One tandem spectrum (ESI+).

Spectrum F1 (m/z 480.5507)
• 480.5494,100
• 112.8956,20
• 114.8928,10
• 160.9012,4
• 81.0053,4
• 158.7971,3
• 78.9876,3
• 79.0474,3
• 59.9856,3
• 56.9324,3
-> Likely inorganic or metal-containing ion. Eluted at 0.1 min.

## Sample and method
MS platform: Thermo Fusion
Run type: standard
Method: positive ion mode
Material: metabolite standards
Data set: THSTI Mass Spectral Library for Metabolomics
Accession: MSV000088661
